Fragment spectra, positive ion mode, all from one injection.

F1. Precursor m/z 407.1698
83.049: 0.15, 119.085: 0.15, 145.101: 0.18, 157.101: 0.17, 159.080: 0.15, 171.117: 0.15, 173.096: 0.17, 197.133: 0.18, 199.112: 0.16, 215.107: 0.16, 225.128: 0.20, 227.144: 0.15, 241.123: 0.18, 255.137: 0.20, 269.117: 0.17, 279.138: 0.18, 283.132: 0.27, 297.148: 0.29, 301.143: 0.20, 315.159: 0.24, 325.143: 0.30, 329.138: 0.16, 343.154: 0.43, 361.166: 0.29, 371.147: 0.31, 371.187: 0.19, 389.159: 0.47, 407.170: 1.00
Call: Likely formula C21H26O8 ([M+H]+, ion C21H27O8+). (p = 0.84). Observed at 5.6 min.
Assigned peaks: m/z 407.170 precursor; m/z 389.159 C21H25O7+ loss of H2O; m/z 361.166 C20H25O6+ loss of CH2O2; m/z 343.154 C20H23O5+ loss of CH2O2 + H2O; m/z 329.138 C19H21O5+ loss of C2H6O3; m/z 325.143 C20H21O4+ loss of CH6O4; m/z 315.159 C19H23O4+ loss of C2H4O4; m/z 301.143 C18H21O4+; m/z 297.148 C19H21O3+; m/z 283.132 C18H19O3+; m/z 279.138 C19H19O2+; m/z 269.117 C17H17O3+; m/z 255.137 C17H19O2+; m/z 241.123 C16H17O2+; m/z 227.144 C16H19O+; m/z 225.128 C16H17O+; m/z 215.107 C14H15O2+; m/z 199.112 C14H15O+; m/z 197.133 C15H17+; m/z 173.096 C12H13O+; m/z 171.117 C13H15+; m/z 159.080 C11H11O+; m/z 157.101 C12H13+; m/z 119.085 C9H11+; m/z 83.049 C5H7O+

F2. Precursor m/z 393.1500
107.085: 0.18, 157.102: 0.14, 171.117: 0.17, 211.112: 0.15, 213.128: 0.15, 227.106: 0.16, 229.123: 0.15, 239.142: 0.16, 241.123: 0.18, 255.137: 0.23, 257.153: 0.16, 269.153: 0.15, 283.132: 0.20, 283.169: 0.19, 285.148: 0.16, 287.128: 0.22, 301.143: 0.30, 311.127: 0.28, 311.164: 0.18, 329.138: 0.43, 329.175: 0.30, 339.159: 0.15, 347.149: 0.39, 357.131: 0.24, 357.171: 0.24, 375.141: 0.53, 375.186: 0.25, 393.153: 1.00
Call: Probably not a sample metabolite as such: calcium adduct ion, CaC15H31NO6S+. (p = 0.52). Observed at 5.6 min.

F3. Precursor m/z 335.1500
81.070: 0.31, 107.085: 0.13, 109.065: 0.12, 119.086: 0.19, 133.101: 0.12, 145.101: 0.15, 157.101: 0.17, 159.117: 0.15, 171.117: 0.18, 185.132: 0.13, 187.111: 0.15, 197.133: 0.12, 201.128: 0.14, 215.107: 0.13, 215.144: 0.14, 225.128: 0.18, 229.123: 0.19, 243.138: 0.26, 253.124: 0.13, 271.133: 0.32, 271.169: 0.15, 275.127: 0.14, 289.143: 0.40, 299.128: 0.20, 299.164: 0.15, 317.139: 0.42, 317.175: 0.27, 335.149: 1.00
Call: Likely formula C18H22O6 ([M+H]+, ion C18H23O6+). (p = 0.75). Observed at 5.6 min.
Assigned peaks: m/z 335.149 precursor; m/z 317.139 C18H21O5+ loss of H2O; m/z 299.128 C18H19O4+ loss of 2 H2O; m/z 289.143 C17H21O4+ loss of CH2O2; m/z 275.127 C16H19O4+ loss of C2H4O2; m/z 271.133 C17H19O3+ loss of CH2O2 + H2O; m/z 243.138 C16H19O2+ loss of C2H4O4; m/z 229.123 C15H17O2+; m/z 225.128 C16H17O+; m/z 215.144 C15H19O+; m/z 215.107 C14H15O2+; m/z 201.128 C14H17O+; m/z 197.133 C15H17+; m/z 187.111 C13H15O+; m/z 185.132 C14H17+; m/z 171.117 C13H15+; m/z 159.117 C12H15+; m/z 157.101 C12H13+; m/z 119.086 C9H11+; m/z 109.065 C7H9O+; m/z 107.085 C8H11+; m/z 81.070 C6H9+

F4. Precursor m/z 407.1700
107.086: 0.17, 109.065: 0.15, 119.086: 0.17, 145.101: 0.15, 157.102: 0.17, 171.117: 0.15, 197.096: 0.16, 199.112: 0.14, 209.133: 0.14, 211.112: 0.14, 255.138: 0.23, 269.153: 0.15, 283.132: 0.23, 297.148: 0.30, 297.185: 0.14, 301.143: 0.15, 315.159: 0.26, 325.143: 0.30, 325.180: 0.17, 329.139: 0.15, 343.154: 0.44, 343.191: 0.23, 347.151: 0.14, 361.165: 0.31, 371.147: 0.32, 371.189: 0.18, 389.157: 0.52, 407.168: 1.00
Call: Likely formula C21H26O8 ([M+H]+, ion C21H27O8+). (p = 0.84). Observed at 5.7 min.
Assigned peaks: m/z 407.168 precursor; m/z 361.165 C20H25O6+ loss of CH2O2; m/z 343.154 C20H23O5+ loss of CH2O2 + H2O; m/z 329.139 C19H21O5+ loss of C2H6O3; m/z 325.143 C20H21O4+ loss of CH6O4; m/z 315.159 C19H23O4+ loss of C2H4O4; m/z 301.143 C18H21O4+; m/z 297.148 C19H21O3+; m/z 283.132 C18H19O3+; m/z 269.153 C18H21O2+; m/z 255.138 C17H19O2+; m/z 211.112 C15H15O+; m/z 209.133 C16H17+; m/z 199.112 C14H15O+; m/z 197.096 C14H13O+; m/z 171.117 C13H15+; m/z 157.102 C12H13+; m/z 119.086 C9H11+; m/z 109.065 C7H9O+; m/z 107.086 C8H11+

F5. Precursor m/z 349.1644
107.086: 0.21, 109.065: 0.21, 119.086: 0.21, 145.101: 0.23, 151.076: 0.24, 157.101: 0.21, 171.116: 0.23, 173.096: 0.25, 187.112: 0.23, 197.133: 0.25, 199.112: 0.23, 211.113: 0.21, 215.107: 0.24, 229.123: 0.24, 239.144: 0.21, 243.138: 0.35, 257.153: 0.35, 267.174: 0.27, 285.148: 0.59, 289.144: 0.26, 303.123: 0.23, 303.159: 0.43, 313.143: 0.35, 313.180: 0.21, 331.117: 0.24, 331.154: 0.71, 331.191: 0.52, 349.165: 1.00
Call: Likely formula C19H24O6 ([M+H]+, ion C19H25O6+). (p = 0.86). Observed at 5.7 min.
Assigned peaks: m/z 349.165 precursor; m/z 331.154 C19H23O5+ loss of H2O; m/z 313.143 C19H21O4+ loss of 2 H2O; m/z 303.159 C18H23O4+ loss of CH2O2; m/z 303.123 C17H19O5+ loss of C2H6O; m/z 289.144 C17H21O4+ loss of C2H4O2; m/z 285.148 C18H21O3+ loss of CH2O2 + H2O; m/z 257.153 C17H21O2+ loss of C2H4O4; m/z 243.138 C16H19O2+; m/z 229.123 C15H17O2+; m/z 215.107 C14H15O2+; m/z 199.112 C14H15O+; m/z 197.133 C15H17+; m/z 187.112 C13H15O+; m/z 173.096 C12H13O+; m/z 171.116 C13H15+; m/z 157.101 C12H13+; m/z 151.076 C9H11O2+; m/z 119.086 C9H11+; m/z 109.065 C7H9O+; m/z 107.086 C8H11+

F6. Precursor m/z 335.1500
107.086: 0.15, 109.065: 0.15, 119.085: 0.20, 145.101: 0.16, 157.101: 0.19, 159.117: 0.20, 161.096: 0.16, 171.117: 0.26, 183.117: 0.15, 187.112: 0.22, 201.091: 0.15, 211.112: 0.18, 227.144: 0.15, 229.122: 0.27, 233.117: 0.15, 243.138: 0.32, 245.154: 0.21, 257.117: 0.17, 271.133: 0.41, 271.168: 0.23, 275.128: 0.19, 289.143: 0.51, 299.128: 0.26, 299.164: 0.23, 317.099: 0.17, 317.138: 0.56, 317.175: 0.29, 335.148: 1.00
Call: Likely formula C18H22O6 ([M+H]+, ion C18H23O6+). (p = 0.74). Observed at 5.7 min.
Assigned peaks: m/z 335.148 precursor; m/z 317.138 C18H21O5+ loss of H2O; m/z 299.128 C18H19O4+ loss of 2 H2O; m/z 289.143 C17H21O4+ loss of CH2O2; m/z 275.128 C16H19O4+ loss of C2H4O2; m/z 271.133 C17H19O3+ loss of CH2O2 + H2O; m/z 257.117 C16H17O3+ loss of C2H6O3; m/z 245.154 C16H21O2+ loss of C2H2O4; m/z 243.138 C16H19O2+ loss of C2H4O4; m/z 233.117 C14H17O3+; m/z 229.122 C15H17O2+; m/z 227.144 C16H19O+; m/z 211.112 C15H15O+; m/z 201.091 C13H13O2+; m/z 187.112 C13H15O+; m/z 183.117 C14H15+; m/z 171.117 C13H15+; m/z 161.096 C11H13O+; m/z 159.117 C12H15+; m/z 157.101 C12H13+; m/z 119.085 C9H11+; m/z 109.065 C7H9O+; m/z 107.086 C8H11+

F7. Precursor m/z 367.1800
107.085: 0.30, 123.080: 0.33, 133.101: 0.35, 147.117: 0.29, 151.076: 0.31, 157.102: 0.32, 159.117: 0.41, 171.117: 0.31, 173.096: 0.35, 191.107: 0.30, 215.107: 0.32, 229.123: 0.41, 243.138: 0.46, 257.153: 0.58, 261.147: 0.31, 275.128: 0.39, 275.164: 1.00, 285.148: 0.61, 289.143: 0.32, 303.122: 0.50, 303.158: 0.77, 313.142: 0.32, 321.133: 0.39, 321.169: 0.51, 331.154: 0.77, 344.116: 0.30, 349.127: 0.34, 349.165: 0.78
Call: Probably not a sample metabolite as such: calcium adduct ion, CaC18H31O5+. (p = 0.54). Observed at 5.7 min.

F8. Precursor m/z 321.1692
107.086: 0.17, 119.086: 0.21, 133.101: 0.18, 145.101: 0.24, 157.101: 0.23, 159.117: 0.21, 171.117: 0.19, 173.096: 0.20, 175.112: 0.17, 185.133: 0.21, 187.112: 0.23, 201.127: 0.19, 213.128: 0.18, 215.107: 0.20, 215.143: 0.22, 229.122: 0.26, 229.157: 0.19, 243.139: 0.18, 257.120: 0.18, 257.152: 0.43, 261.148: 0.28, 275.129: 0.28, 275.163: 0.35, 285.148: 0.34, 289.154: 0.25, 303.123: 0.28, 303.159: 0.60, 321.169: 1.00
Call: Likely formula C18H24O5 ([M+H]+, ion C18H25O5+). (p = 0.89). Observed at 5.7 min.
Assigned peaks: m/z 321.169 precursor; m/z 303.159 C18H23O4+ loss of H2O; m/z 285.148 C18H21O3+ loss of 2 H2O; m/z 275.163 C17H23O3+ loss of CH2O2; m/z 275.129 C16H19O4+ loss of C2H6O; m/z 261.148 C16H21O3+ loss of C2H4O2; m/z 229.122 C15H17O2+ loss of C3H8O3; m/z 215.143 C15H19O+; m/z 215.107 C14H15O2+; m/z 213.128 C15H17O+; m/z 201.127 C14H17O+; m/z 187.112 C13H15O+; m/z 185.133 C14H17+; m/z 175.112 C12H15O+; m/z 173.096 C12H13O+; m/z 171.117 C13H15+; m/z 159.117 C12H15+; m/z 157.101 C12H13+; m/z 119.086 C9H11+; m/z 107.086 C8H11+

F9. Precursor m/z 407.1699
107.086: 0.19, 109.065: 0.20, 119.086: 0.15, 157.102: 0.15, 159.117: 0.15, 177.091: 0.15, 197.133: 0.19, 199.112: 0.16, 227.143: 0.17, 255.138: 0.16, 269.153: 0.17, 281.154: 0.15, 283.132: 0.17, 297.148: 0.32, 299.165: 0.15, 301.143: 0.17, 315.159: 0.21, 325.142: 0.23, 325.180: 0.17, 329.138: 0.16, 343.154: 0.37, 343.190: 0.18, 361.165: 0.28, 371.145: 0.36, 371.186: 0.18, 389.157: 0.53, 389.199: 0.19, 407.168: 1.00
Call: Likely formula C21H26O8 ([M+H]+, ion C21H27O8+). (p = 0.84). Observed at 5.8 min.
Assigned peaks: m/z 407.168 precursor; m/z 361.165 C20H25O6+ loss of CH2O2; m/z 343.154 C20H23O5+ loss of CH2O2 + H2O; m/z 329.138 C19H21O5+ loss of C2H6O3; m/z 325.142 C20H21O4+ loss of CH6O4; m/z 315.159 C19H23O4+ loss of C2H4O4; m/z 301.143 C18H21O4+; m/z 299.165 C19H23O3+; m/z 297.148 C19H21O3+; m/z 283.132 C18H19O3+; m/z 281.154 C19H21O2+; m/z 269.153 C18H21O2+; m/z 255.138 C17H19O2+; m/z 227.143 C16H19O+; m/z 199.112 C14H15O+; m/z 197.133 C15H17+; m/z 177.091 C11H13O2+; m/z 159.117 C12H15+; m/z 157.102 C12H13+; m/z 119.086 C9H11+; m/z 109.065 C7H9O+; m/z 107.086 C8H11+

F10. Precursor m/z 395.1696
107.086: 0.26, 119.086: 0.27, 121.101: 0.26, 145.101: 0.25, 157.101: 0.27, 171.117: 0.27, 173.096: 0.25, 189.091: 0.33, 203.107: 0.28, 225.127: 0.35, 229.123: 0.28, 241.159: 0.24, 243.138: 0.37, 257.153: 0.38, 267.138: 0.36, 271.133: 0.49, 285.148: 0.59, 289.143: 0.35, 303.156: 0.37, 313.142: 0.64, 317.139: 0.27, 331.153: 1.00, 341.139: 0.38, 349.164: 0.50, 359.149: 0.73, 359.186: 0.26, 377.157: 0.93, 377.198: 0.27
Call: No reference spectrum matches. No confident formula. Mass differences fit 2 H2O to 359.149, CH2O2 to 349.164, 3 H2O to 341.139, CH2O2 + H2O to 331.153. Low-mass fragments fit 171.117 C13H15+, 157.101 C12H13+, 121.101 C9H13+, 119.086 C9H11+, 107.086 C8H11+. Observed at 5.8 min.

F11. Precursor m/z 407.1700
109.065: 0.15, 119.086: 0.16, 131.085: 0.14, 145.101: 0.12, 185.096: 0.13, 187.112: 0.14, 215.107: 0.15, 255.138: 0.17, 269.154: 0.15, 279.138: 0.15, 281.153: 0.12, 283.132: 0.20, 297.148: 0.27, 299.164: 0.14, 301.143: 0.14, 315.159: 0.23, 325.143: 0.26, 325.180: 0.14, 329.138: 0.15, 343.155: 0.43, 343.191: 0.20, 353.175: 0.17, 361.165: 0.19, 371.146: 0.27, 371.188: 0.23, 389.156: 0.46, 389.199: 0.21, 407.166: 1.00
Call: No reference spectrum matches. No confident formula. Mass differences fit CH2O2 to 361.165, CH2O2 + H2O to 343.155. Low-mass fragments fit 131.085 C10H11+, 119.086 C9H11+, 109.065 C7H9O+. Observed at 5.9 min.

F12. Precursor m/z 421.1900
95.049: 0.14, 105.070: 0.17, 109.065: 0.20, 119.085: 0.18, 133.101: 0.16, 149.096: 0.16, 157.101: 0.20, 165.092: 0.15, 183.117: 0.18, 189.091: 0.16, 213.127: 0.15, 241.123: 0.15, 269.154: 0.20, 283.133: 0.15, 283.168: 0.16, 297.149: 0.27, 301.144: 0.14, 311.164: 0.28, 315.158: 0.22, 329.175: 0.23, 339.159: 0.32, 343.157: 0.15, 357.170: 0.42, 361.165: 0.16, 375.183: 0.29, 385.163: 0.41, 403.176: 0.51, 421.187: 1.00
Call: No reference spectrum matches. No confident formula. Low-mass fragments fit 165.092 C10H13O2+, 157.101 C12H13+, 149.096 C10H13O+, 119.085 C9H11+, 109.065 C7H9O+, 105.070 C8H9+, 95.049 C6H7O+. Observed at 6.0 min.

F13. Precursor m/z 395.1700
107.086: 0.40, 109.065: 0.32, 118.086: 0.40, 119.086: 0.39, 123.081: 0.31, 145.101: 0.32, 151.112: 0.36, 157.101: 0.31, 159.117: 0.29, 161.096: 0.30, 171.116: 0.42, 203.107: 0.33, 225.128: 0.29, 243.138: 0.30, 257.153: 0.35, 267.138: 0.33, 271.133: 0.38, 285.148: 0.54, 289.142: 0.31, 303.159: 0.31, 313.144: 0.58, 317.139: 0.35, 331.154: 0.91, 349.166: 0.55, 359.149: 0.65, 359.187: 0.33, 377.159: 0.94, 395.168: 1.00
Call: Likely formula C20H26O8 ([M+H]+, ion C20H27O8+). (p = 0.86). Observed at 6.1 min.
Assigned peaks: m/z 395.168 precursor; m/z 377.159 C20H25O7+ loss of H2O; m/z 359.149 C20H23O6+ loss of 2 H2O; m/z 349.166 C19H25O6+ loss of CH2O2; m/z 331.154 C19H23O5+ loss of CH2O2 + H2O; m/z 317.139 C18H21O5+ loss of C2H6O3; m/z 313.144 C19H21O4+ loss of CH6O4; m/z 303.159 C18H23O4+ loss of C2H4O4; m/z 289.142 C17H21O4+; m/z 285.148 C18H21O3+; m/z 271.133 C17H19O3+; m/z 267.138 C18H19O2+; m/z 257.153 C17H21O2+; m/z 243.138 C16H19O2+; m/z 225.128 C16H17O+; m/z 203.107 C13H15O2+; m/z 171.116 C13H15+; m/z 161.096 C11H13O+; m/z 159.117 C12H15+; m/z 157.101 C12H13+; m/z 151.112 C10H15O+; m/z 123.081 C8H11O+; m/z 119.086 C9H11+; m/z 109.065 C7H9O+; m/z 107.086 C8H11+

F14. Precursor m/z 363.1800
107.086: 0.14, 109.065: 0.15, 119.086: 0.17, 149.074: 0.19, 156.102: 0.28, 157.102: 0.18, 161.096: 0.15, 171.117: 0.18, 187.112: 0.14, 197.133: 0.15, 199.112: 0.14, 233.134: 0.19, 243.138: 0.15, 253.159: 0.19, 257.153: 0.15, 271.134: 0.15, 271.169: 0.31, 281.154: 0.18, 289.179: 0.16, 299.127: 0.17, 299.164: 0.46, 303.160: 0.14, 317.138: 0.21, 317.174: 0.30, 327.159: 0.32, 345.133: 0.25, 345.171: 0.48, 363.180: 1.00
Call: Likely formula C20H26O6 ([M+H]+, ion C20H27O6+). (p = 0.90). Observed at 6.2 min.
Assigned peaks: m/z 363.180 precursor; m/z 327.159 C20H23O4+ loss of 2 H2O; m/z 317.174 C19H25O4+ loss of CH2O2; m/z 317.138 C18H21O5+ loss of C2H6O; m/z 303.160 C18H23O4+ loss of C2H4O2; m/z 299.164 C19H23O3+ loss of CH2O2 + H2O; m/z 299.127 C18H19O4+ loss of C2H8O2; m/z 289.179 C18H25O3+ loss of C2H2O3; m/z 281.154 C19H21O2+ loss of CH6O4; m/z 271.169 C18H23O2+ loss of C2H4O4; m/z 271.134 C17H19O3+ loss of C3H8O3; m/z 257.153 C17H21O2+; m/z 253.159 C18H21O+; m/z 243.138 C16H19O2+; m/z 199.112 C14H15O+; m/z 197.133 C15H17+; m/z 187.112 C13H15O+; m/z 171.117 C13H15+; m/z 161.096 C11H13O+; m/z 157.102 C12H13+; m/z 119.086 C9H11+; m/z 109.065 C7H9O+; m/z 107.086 C8H11+

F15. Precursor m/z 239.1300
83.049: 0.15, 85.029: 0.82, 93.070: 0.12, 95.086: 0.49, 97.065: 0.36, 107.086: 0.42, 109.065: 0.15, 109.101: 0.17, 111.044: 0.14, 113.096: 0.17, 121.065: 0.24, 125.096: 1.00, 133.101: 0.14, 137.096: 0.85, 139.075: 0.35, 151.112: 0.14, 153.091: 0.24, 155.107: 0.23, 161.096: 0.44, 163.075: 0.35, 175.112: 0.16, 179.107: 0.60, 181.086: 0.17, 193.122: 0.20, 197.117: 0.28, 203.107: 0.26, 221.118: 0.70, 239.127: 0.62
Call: Likely formula C13H18O4 ([M+H]+, ion C13H19O4+). (p = 0.71). Observed at 6.2 min.
Assigned peaks: m/z 239.127 precursor; m/z 221.118 C13H17O3+ loss of H2O; m/z 203.107 C13H15O2+ loss of 2 H2O; m/z 197.117 C11H17O3+ loss of C2H2O; m/z 193.122 C12H17O2+ loss of CH2O2; m/z 181.086 C10H13O3+ loss of C3H6O; m/z 179.107 C11H15O2+ loss of C2H4O2; m/z 175.112 C12H15O+ loss of CH2O2 + H2O; m/z 163.075 C10H11O2+ loss of C3H8O2; m/z 161.096 C11H13O+ loss of C2H6O3; m/z 155.107 C9H15O2+ loss of C4H4O2; m/z 153.091 C9H13O2+ loss of C4H6O2; m/z 151.112 C10H15O+ loss of C3H4O3; m/z 139.075 C8H11O2+; m/z 137.096 C9H13O+; m/z 125.096 C8H13O+; m/z 121.065 C8H9O+; m/z 113.096 C7H13O+; m/z 111.044 C6H7O2+; m/z 109.101 C8H13+; m/z 109.065 C7H9O+; m/z 107.086 C8H11+; m/z 97.065 C6H9O+; m/z 95.086 C7H11+; m/z 93.070 C7H9+; m/z 85.029 C4H5O2+; m/z 83.049 C5H7O+

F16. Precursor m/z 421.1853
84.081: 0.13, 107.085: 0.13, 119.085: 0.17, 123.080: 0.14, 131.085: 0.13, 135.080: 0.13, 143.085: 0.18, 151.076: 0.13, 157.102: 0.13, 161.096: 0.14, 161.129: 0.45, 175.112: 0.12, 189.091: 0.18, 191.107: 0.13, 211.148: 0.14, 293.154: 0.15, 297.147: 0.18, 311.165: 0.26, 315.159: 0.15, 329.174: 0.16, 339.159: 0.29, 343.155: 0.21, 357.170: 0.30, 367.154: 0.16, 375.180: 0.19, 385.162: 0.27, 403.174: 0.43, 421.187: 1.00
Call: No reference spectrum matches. No confident formula. Mass differences fit H2O to 403.174, CH2O2 to 375.180, 3 H2O to 367.154, CH2O2 + H2O to 357.170. Low-mass fragments fit 161.129 C7H17N2O2+, 157.102 C12H13+, 151.076 C9H11O2+, 143.085 C11H11+, 135.080 C9H11O+, 131.085 C10H11+, 123.080 C8H11O+, 119.085 C9H11+, 107.085 C8H11+, 84.081 C5H10N+. Often a marker: 84.081 (lysine or pipecolate immonium); isomers are possible. Observed at 6.3 min.

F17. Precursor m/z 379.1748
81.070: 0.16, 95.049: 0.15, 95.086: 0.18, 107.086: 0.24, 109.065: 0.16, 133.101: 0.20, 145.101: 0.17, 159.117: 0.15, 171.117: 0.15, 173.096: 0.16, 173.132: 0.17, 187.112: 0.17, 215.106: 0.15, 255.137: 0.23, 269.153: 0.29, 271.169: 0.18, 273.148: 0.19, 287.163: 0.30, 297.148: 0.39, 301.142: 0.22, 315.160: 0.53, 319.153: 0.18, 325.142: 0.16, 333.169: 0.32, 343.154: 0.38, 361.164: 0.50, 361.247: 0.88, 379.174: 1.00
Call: Likely formula C20H26O7 ([M+H]+, ion C20H27O7+). (p = 0.94). Observed at 6.3 min.
Assigned peaks: m/z 379.174 precursor; m/z 361.164 C20H25O6+ loss of H2O; m/z 343.154 C20H23O5+ loss of 2 H2O; m/z 333.169 C19H25O5+ loss of CH2O2; m/z 325.142 C20H21O4+ loss of 3 H2O; m/z 319.153 C18H23O5+ loss of C2H4O2; m/z 315.160 C19H23O4+ loss of CH2O2 + H2O; m/z 297.148 C19H21O3+ loss of CH6O4; m/z 287.163 C18H23O3+ loss of C2H4O4; m/z 273.148 C17H21O3+; m/z 271.169 C18H23O2+; m/z 269.153 C18H21O2+; m/z 255.137 C17H19O2+; m/z 215.106 C14H15O2+; m/z 187.112 C13H15O+; m/z 173.132 C13H17+; m/z 173.096 C12H13O+; m/z 171.117 C13H15+; m/z 159.117 C12H15+; m/z 109.065 C7H9O+; m/z 107.086 C8H11+; m/z 95.086 C7H11+; m/z 95.049 C6H7O+; m/z 81.070 C6H9+

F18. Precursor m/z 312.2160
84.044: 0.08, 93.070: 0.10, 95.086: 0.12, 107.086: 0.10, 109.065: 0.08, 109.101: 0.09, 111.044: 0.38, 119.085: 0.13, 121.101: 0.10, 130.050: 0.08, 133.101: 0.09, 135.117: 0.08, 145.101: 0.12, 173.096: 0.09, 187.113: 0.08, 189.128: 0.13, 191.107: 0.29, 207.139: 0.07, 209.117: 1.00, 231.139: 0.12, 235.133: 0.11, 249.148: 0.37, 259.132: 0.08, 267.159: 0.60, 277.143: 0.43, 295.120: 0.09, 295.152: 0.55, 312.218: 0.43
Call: Ion formula probably C17H30NO4+. A better scan would help confirm this. (p = 0.51). Observed at 6.6 min.
Assigned peaks: m/z 312.218 precursor; m/z 267.159 C15H23O4+ loss of C2H7N; m/z 249.148 C15H21O3+ loss of C2H9NO; m/z 235.133 C14H19O3+ loss of C3H11NO; m/z 231.139 C15H19O2+ loss of C2H11NO2; m/z 209.117 C12H17O3+; m/z 207.139 C13H19O2+; m/z 135.117 C10H15+; m/z 130.050 C5H8NO3+; m/z 121.101 C9H13+; m/z 119.085 C9H11+; m/z 111.044 C6H7O2+; m/z 109.101 C8H13+; m/z 109.065 C7H9O+; m/z 107.086 C8H11+; m/z 95.086 C7H11+; m/z 93.070 C7H9+; m/z 84.044 C4H6NO+

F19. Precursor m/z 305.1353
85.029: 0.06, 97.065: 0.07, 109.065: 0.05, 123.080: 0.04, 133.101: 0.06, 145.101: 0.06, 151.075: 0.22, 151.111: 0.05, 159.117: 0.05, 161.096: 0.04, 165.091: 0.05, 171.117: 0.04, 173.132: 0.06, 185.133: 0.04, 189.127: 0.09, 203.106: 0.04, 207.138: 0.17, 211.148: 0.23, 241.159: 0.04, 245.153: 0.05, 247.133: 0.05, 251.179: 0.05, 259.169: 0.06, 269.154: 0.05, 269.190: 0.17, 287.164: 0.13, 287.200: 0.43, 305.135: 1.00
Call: Likely formula C15H22O5 ([M+Na]+, ion C15H22NaO5+). (p = 0.77). Observed at 6.7 min.
Assigned peaks: m/z 305.135 precursor; m/z 247.133 C15H19O3+ loss of H3NaO2; m/z 207.138 C13H19O2+ loss of C2H3NaO3; m/z 203.106 C13H15O2+; m/z 189.127 C13H17O+; m/z 185.133 C14H17+; m/z 173.132 C13H17+; m/z 171.117 C13H15+; m/z 165.091 C10H13O2+; m/z 161.096 C11H13O+; m/z 159.117 C12H15+; m/z 151.111 C10H15O+; m/z 151.075 C9H11O2+; m/z 123.080 C8H11O+; m/z 109.065 C7H9O+; m/z 97.065 C6H9O+; m/z 85.029 C4H5O2+

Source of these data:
Source given for the study: environmental samples
Instrument: Q Exactive
Run details: latitude and longitude as deposited: 34.85 N, 121.59 W; extract: PPL solid-phase extraction, methanol elution; method: C18 reverse phase, positive ESI, Q Exactive; material: seawater dissolved organic matter
Study: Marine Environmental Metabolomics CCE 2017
